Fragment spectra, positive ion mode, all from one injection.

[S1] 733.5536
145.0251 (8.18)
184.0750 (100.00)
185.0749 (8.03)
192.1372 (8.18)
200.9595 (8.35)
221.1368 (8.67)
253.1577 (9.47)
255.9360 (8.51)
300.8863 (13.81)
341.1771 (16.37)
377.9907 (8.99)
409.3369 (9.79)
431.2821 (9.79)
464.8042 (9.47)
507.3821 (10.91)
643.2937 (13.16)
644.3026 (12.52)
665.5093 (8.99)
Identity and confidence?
Ion formula probably C39H78N2O8P+. Retention 544 s.
Peaks:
145.0251 = C4H5N2O4+
184.0750 = C5H15NO4P+
253.1577 = C11H26O4P+
341.1771 = C21H25O4+
507.3821 = C27H56O6P+

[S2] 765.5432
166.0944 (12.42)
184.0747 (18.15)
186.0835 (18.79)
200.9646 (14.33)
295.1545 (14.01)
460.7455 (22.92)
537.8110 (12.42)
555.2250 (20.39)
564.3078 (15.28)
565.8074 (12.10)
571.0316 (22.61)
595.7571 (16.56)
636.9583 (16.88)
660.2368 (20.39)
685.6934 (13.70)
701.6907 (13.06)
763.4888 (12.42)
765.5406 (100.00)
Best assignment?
Ion formula probably C39H78N2O10P+. Some main peaks are unassigned, so the spectrum may be mixed. Retention 444 s.

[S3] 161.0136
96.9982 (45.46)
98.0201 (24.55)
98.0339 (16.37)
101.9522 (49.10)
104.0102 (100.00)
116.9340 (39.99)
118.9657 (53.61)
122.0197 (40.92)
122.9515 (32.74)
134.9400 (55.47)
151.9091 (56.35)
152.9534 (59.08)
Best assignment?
Likely inorganic or metal-containing ion. Estimated probability 0.65. Retention 344 s.

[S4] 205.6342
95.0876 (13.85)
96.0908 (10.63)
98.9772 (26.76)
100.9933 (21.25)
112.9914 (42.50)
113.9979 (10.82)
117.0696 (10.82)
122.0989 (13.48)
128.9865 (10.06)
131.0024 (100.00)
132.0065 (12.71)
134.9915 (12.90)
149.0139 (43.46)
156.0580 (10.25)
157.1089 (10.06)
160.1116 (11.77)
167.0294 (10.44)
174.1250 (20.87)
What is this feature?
Unassigned. Retention 460 s.

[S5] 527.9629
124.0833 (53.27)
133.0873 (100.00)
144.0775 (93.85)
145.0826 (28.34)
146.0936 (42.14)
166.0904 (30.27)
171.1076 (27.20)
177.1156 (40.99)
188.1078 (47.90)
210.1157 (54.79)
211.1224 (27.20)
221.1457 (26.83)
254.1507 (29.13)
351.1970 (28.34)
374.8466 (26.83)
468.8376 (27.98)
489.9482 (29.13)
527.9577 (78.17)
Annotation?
Not annotated. Retention 309 s.

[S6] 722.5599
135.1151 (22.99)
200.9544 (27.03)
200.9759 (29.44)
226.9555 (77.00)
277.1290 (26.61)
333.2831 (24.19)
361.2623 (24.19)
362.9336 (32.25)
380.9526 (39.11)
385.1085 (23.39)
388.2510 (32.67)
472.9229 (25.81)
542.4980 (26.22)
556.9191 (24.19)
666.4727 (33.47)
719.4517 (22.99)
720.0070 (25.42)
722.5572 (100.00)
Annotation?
Ion formula C40H77NNaO8+; adduct and structure open. This ion alone may not settle the call. Some main peaks are unassigned, so the spectrum may be mixed. Retention 594 s.

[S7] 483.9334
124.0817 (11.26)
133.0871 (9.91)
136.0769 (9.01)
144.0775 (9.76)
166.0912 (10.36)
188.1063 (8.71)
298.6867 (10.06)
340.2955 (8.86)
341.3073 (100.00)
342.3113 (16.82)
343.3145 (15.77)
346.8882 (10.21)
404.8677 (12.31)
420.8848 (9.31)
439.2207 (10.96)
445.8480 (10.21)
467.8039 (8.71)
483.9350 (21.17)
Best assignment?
Unknown. Retention 400 s.

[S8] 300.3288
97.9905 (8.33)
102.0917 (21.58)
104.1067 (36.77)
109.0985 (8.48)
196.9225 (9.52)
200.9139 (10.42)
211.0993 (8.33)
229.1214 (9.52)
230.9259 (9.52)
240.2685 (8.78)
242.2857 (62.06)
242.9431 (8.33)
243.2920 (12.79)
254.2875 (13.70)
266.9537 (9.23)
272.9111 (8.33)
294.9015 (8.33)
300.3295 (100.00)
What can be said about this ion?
Ion formula probably C19H42NO+. Retention 358 s.

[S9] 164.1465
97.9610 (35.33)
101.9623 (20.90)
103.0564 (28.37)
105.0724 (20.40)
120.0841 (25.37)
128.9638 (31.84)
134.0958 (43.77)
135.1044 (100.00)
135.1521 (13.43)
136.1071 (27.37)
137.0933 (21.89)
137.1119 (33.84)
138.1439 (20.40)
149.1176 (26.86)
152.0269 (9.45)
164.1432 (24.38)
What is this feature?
Precursor loses C3H9N to 105.0724. Retention 486 s.

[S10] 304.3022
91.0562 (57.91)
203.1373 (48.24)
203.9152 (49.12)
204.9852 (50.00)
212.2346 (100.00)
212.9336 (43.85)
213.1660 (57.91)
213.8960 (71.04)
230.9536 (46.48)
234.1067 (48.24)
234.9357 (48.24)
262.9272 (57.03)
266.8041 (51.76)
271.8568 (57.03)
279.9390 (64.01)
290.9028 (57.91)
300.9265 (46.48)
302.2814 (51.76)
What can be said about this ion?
Ion formula probably C21H38N+. Some main peaks are unassigned, so the spectrum may be mixed. Retention 439 s.

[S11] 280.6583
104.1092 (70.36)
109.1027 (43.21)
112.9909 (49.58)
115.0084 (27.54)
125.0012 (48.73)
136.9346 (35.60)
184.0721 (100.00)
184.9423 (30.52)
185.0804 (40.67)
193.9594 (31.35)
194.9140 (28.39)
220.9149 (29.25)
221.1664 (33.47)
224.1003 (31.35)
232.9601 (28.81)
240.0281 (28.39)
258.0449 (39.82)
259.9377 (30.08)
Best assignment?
Likely inorganic or metal-containing ion. This scan alone may not settle the call. Estimated probability 0.72. Retention 387 s.

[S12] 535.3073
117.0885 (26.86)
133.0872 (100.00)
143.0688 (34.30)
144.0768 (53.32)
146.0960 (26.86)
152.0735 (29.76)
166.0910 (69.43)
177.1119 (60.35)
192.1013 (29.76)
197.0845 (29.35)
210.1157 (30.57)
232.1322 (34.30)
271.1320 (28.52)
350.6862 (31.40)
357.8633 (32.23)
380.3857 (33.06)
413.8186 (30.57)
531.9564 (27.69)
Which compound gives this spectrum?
Unassigned. Retention 356 s.

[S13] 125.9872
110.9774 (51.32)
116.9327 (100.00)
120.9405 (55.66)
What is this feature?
Likely inorganic or metal-containing ion. This scan alone may not settle the call. Estimated probability 0.65. Retention 274 s.

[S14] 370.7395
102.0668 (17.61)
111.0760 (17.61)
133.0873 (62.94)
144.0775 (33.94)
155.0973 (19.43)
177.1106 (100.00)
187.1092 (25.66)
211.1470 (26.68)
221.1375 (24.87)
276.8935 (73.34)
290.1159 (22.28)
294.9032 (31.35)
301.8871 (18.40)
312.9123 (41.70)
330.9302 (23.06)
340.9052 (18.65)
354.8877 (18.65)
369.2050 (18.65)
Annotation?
No confident match or formula. Retention 217 s.

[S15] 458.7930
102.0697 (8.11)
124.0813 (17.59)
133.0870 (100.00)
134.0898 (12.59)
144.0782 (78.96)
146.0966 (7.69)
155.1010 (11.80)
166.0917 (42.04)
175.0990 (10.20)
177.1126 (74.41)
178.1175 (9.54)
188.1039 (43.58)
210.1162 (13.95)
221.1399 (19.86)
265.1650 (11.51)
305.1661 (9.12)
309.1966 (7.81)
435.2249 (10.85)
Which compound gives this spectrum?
No annotation. Retention 228 s.

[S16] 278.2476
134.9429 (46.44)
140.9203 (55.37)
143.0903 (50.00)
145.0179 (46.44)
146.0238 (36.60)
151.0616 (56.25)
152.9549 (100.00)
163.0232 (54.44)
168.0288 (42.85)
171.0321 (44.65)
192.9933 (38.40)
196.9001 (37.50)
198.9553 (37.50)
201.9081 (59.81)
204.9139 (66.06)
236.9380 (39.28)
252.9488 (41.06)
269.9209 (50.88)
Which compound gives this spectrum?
Ion formula probably C16H33NNaO+. This ion alone may not settle the call. Some main peaks are unassigned, so the spectrum may be mixed. Retention 457 s.

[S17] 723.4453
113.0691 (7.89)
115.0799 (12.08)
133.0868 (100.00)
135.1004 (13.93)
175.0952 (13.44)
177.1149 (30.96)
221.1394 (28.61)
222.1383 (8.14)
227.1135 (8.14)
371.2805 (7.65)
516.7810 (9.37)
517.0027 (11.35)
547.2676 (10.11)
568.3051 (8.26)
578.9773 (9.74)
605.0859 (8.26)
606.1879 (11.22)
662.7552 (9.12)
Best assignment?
Likely HO-PEG16-OH, OCCOCCOCCOCCOCCOCCOCCOCCOCCOCCOCCOCCOCCOCCOCCOCCO (C32H66O17, [M+H]+). Estimated probability 0.83. Retention 216 s.
Peaks:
133.0868 = C6H13O3+ (piece *CCOCCOCCO)
221.1394 = C10H21O5+ (piece *CCOCCOCCOCCOCCO)
227.1135 = C8H19O7+
371.2805 = C21H39O5+
Candidates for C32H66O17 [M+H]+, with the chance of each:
HO-PEG16-OH, OCCOCCOCCOCCOCCOCCOCCOCCOCCOCCOCCOCCOCCOCCOCCOCCO 0.83
other 0.17

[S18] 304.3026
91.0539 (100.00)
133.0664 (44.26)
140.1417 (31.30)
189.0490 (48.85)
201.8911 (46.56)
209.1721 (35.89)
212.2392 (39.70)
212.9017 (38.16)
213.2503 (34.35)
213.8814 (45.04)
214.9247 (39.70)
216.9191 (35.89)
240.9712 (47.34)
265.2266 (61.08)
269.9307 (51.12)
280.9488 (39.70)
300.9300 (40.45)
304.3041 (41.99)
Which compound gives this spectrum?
Ion formula probably C21H38N+. Some main peaks are unassigned, so the spectrum may be mixed. Retention 470 s.

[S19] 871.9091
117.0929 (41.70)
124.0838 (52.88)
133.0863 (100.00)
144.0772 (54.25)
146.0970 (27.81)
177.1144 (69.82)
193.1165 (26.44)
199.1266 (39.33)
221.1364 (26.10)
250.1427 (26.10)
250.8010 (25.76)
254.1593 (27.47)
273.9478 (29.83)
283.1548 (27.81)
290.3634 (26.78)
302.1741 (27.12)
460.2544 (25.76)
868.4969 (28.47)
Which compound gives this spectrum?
No annotation. Retention 288 s.

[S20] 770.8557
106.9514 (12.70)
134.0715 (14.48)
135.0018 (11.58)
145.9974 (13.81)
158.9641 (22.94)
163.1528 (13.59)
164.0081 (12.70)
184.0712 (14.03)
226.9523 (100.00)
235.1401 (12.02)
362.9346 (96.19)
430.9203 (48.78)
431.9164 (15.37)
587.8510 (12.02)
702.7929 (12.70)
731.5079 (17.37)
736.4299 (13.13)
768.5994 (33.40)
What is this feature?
Precursor loses C5H8 to 702.7929. Retention 611 s.

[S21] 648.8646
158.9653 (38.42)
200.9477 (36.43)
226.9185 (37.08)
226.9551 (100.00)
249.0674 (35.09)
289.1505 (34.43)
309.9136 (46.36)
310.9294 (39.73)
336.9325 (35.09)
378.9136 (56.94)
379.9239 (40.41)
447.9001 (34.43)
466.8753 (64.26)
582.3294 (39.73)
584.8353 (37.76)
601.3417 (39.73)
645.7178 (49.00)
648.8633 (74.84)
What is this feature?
Likely inorganic or metal-containing ion. Estimated probability 0.65. Retention 593 s.

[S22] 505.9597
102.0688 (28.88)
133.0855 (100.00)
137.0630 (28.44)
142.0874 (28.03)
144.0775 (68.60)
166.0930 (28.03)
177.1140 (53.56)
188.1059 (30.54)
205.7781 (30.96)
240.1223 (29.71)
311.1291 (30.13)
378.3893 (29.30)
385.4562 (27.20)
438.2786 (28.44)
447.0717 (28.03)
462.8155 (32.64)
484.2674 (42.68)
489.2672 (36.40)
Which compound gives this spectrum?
No annotation. Retention 356 s.

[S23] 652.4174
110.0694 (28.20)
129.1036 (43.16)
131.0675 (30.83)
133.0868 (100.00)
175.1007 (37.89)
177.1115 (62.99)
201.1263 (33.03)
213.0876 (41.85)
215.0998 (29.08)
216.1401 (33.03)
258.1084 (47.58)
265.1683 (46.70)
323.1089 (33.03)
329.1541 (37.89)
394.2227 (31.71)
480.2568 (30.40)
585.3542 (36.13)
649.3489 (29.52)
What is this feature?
Not annotated. Retention 211 s.

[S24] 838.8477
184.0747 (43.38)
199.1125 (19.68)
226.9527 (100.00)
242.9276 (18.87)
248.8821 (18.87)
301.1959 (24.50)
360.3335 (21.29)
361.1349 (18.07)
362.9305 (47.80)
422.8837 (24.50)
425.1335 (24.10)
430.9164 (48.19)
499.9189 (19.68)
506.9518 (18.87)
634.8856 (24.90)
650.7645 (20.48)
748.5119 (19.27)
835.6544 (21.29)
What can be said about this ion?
Unassigned. Retention 578 s.

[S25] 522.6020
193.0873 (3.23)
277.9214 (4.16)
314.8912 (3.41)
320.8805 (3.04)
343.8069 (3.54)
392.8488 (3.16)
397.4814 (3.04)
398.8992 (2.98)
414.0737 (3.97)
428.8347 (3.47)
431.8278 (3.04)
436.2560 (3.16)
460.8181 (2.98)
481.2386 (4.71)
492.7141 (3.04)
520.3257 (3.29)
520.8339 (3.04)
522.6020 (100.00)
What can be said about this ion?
Ion formula probably C36H76N+. This scan alone may not settle the call. Retention 489 s.

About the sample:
Organism: Homo sapiens
Acquired on: maXis
Preparation in this study: Mucus samples analysed by UPLC-MS/MS on a maXis QTOF instrument.
This injection: material: sinus mucus
Dataset: CF sinusitis samples
